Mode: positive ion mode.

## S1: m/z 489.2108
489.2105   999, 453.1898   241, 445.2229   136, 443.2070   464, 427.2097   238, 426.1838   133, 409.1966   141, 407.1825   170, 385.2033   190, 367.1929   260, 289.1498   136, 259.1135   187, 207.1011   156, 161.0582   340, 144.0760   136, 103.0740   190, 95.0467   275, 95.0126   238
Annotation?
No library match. No formula scored well. Mass differences fit 2 H2O to 453.1898. By mass alone: 144.0760 C5H10N3O2+, 95.0126 C5H3O2+. tR 246 s.

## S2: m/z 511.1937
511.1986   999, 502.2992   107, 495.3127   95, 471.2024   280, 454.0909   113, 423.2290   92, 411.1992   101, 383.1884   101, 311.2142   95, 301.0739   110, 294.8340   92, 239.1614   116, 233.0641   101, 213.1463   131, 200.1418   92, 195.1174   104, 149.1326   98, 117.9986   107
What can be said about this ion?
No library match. No formula scored well. By mass alone: 149.1326 C11H17+. tR 247 s.

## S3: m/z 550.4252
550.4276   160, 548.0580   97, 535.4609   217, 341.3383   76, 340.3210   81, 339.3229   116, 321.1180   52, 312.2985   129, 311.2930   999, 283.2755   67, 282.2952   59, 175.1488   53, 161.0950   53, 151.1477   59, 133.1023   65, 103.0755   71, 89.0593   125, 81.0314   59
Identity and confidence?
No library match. No formula scored well. By mass alone: 151.1477 C11H19+, 103.0755 C5H11O2+, 89.0593 C4H9O2+. tR 512 s.

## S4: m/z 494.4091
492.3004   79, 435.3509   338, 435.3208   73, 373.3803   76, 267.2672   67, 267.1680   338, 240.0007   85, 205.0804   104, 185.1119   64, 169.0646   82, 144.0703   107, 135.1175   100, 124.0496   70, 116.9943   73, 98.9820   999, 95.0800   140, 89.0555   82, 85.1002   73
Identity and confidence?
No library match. No formula scored well. By mass alone: 135.1175 C10H15+, 124.0496 C5H6N3O+, 85.1002 C6H13+. tR 532 s.

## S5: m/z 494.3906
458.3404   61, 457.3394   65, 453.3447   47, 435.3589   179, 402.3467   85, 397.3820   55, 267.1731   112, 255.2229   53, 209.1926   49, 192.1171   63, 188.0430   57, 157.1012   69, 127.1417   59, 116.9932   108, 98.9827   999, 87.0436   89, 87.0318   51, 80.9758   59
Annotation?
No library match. No formula scored well. By mass alone: 157.1012 C12H13+, 87.0436 C4H7O2+. tR 548 s.

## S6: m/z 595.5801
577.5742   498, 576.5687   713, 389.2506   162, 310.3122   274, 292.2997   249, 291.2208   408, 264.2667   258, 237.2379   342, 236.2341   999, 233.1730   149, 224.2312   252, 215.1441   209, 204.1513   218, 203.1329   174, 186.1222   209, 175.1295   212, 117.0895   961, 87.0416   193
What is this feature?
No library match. No formula scored well. tR 555 s.

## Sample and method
Source: Homo sapiens
MS platform: maXis impact HD
Study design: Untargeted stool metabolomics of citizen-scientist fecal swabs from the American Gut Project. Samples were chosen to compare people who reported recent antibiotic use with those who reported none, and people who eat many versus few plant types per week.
Extract: 90% ethanol-water
Material: stool (fecal swab)
Method: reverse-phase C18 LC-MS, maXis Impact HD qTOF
Dataset: American Gut Phase 1 - Metabolomics
Accession: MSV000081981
